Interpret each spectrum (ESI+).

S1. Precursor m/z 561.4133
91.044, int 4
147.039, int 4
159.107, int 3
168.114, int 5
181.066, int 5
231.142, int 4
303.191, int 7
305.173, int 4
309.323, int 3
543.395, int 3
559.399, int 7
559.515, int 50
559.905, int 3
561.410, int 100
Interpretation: Ion formula probably C34H57O6+. A better scan would help confirm this. tR 637 s.

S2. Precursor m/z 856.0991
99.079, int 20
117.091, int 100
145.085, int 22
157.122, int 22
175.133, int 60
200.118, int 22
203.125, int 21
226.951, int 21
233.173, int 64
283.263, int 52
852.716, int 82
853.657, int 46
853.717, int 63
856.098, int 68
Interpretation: Fragments with one fitting formula: 117.091 C6H13O2+. tR 637 s.

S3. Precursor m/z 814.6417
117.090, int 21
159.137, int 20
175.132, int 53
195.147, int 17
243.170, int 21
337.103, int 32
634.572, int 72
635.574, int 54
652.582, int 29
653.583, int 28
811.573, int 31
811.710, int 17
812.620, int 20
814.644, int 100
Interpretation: Fragments with one fitting formula: 159.137 C9H19O2+. tR 637 s.

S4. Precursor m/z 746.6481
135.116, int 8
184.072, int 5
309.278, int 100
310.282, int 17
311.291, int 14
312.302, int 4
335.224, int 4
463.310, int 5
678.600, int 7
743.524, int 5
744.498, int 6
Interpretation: Ion formula probably C43H88NO8+. This ion alone may not settle the call. tR 638 s.
Peak assignments: 135.116 C10H15+; 309.278 C20H37O2+; 678.600 C42H80NO5+ (CH8O3 lost)

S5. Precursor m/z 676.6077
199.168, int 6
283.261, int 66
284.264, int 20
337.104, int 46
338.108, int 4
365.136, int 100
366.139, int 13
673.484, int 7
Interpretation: Ion formula probably C39H82NO7+. tR 638 s.

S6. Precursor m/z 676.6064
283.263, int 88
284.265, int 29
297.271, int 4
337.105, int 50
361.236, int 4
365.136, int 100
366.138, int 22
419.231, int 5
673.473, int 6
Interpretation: Ion formula probably C39H82NO7+. tR 639 s.

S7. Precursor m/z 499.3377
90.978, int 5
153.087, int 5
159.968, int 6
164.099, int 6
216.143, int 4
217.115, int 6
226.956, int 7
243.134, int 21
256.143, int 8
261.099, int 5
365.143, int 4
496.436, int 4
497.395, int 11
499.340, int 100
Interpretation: Ion formula probably C29H48NaO5+. This ion alone may not settle the call. tR 641 s.

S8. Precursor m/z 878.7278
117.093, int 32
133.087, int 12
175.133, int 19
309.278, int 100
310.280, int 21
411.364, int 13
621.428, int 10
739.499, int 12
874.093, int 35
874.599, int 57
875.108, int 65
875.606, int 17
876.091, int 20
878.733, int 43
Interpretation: Not annotated. tR 642 s.

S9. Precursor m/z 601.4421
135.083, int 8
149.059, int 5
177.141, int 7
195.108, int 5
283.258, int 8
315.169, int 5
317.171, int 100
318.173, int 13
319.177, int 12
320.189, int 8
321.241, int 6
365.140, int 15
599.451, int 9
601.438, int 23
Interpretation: Ion formula probably C37H61O6+. A better scan would help confirm this. Much of the strong signal is not assigned to this ion. tR 643 s.

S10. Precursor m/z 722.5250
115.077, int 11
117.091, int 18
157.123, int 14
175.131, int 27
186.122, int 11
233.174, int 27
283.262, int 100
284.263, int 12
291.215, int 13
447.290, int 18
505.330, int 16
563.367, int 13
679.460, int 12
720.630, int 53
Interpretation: Fragments with one fitting formula: 157.123 C9H17O2+, 117.091 C6H13O2+. tR 643 s.

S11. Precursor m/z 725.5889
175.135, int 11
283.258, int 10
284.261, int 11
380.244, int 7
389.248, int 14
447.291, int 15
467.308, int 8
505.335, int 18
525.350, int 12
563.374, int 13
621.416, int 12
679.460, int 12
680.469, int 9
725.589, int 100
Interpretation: Ion formula probably C41H82NaO8+. This ion alone may not settle the call. tR 644 s.

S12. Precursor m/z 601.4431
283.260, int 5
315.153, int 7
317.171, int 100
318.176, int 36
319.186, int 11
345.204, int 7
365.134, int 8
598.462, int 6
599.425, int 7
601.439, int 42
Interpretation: Ion formula probably C37H61O6+. A better scan would help confirm this. Much of the strong signal is not assigned to this ion. tR 645 s.

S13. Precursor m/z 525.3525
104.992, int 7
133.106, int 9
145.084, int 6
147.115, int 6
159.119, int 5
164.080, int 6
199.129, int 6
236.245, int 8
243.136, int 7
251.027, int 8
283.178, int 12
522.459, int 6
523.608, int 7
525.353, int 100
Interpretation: Ion formula probably C31H50NaO5+. A better scan would help confirm this. tR 645 s.

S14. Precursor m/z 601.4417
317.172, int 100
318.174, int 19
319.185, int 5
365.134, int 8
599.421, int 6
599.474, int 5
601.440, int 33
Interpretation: Ion formula probably C37H61O6+. A better scan would help confirm this. tR 646 s.

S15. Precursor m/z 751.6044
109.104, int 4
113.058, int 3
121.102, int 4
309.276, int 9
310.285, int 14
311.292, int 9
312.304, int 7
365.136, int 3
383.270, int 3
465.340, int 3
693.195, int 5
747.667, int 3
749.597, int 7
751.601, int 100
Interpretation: Fragments with one fitting formula: 121.102 C9H13+. tR 647 s.

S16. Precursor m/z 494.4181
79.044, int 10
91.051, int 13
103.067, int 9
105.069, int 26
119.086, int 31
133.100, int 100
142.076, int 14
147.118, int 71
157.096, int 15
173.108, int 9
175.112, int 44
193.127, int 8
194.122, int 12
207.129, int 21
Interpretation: Ion formula probably C30H56NO4+. A better scan would help confirm this. tR 648 s.
Candidates for C30H52O4 [M+NH4]+, with the chance of each: MOGROL, CC(CCC(O)C(C)(C)O)C1CCC2(C)C3CC=C4C(CCC(O)C4(C)C)C3(C)C(O)CC12C: 0.12; something else: 0.88
Peak assignments: 105.069 C8H9+; 119.086 C9H11+; 133.100 C10H13+; 175.112 C12H15O+

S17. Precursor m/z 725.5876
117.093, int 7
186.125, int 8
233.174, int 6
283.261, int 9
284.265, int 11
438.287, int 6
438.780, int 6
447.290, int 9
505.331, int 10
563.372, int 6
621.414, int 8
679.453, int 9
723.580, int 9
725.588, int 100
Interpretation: Ion formula probably C41H82NaO8+. This ion alone may not settle the call. tR 648 s.

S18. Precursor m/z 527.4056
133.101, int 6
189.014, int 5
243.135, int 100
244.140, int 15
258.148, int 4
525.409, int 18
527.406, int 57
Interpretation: Ion formula probably C32H56NaO4+. tR 652 s.
Peak assignments: 133.101 C10H13+; 243.135 C14H20NaO2+; 527.406 C32H56NaO4+ precursor

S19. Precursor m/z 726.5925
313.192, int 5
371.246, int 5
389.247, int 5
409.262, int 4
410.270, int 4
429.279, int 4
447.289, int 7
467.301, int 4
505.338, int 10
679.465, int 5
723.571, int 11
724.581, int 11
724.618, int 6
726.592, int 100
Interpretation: No confident match or formula. tR 652 s.

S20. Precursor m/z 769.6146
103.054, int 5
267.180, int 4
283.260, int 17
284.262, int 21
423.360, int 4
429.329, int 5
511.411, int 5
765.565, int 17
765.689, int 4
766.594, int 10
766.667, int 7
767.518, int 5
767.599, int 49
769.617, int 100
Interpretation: Ion formula probably C43H86NaO9+. This ion alone may not settle the call. tR 652 s.

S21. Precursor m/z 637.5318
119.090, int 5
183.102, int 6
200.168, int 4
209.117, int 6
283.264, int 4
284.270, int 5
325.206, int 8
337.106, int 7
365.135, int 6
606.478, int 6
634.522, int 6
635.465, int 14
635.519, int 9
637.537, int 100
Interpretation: Unassigned. tR 654 s.

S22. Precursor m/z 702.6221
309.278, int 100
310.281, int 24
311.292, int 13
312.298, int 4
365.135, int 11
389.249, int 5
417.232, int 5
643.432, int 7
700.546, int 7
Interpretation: Ion formula probably C41H84NO7+. tR 654 s.
Peak assignments: 309.278 C20H37O2+; 311.292 C20H39O2+

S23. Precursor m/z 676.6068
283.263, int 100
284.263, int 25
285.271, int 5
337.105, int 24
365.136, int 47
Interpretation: Likely CCCCCCCCCCCCCCCC(=O)OCCOCCOCCOCCOCCOCCCCCCCCCCCCC or a close isomer (C39H78O7, [M+NH4]+). tR 656 s.
Candidates for C39H78O7 [M+NH4]+, with the chance of each: CCCCCCCCCCCCCCCC(=O)OCCOCCOCCOCCOCCOCCCCCCCCCCCCC: 0.72; something else: 0.28
Peak assignments: 283.263 C18H35O2+

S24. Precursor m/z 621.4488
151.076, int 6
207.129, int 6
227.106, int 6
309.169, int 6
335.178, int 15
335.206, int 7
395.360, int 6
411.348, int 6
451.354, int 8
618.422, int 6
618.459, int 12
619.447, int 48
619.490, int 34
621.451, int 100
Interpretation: No confident match or formula. tR 656 s.

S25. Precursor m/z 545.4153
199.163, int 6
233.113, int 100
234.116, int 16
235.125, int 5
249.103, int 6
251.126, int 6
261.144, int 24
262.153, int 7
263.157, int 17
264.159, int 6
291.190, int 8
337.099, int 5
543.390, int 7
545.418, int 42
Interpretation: Likely formula C32H58O5 ([M+Na]+, ion C32H58NaO5+). A better scan would help confirm this. tR 658 s.
Peak assignments: 233.113 C12H18NaO3+; 251.126 C14H19O4+; 545.418 C32H58NaO5+ precursor

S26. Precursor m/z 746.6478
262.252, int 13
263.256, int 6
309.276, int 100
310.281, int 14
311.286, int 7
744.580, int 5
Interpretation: Ion formula probably C43H88NO8+. This ion alone may not settle the call. tR 660 s.
Peak assignments: 262.252 C18H32N+; 309.276 C20H37O2+

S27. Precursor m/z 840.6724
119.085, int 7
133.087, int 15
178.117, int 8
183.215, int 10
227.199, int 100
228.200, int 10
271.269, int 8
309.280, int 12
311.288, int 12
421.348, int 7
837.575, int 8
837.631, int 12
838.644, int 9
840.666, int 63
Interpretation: Fragments with one fitting formula: 119.085 C9H11+. tR 661 s.

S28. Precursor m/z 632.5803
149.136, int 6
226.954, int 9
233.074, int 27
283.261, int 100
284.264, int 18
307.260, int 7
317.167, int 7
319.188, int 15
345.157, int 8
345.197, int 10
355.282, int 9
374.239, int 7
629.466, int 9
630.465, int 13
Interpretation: Likely formula C37H74O6 ([M+NH4]+, ion C37H78NO6+). A better scan would help confirm this. tR 662 s.
Candidates for C37H74O6 [M+NH4]+, with the chance of each: CCCCCCCCCCCCCCCC(=O)OCCOCCOCCOCCOCCCCCCCCCCCCC: 0.45; something else: 0.55
Peak assignments: 283.261 C18H35O2+

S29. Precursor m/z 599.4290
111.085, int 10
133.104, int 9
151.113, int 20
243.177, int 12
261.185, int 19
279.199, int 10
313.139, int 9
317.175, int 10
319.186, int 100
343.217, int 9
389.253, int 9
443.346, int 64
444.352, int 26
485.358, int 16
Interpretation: Ion formula probably C37H59O6+. A better scan would help confirm this. Much of the strong signal is not assigned to this ion. tR 665 s.

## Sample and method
Source: Homo sapiens
Instrument: maXis
Study design: Swab samples from pediatric cystic fibrosis patients were profiled by LC-MS/MS for metabolomics.
Method: maXis LC-MS/MS
Clinical group: pediatric cystic fibrosis
Title: Pediatric CF samples
Keywords: Cystic fibrosis, pediatric
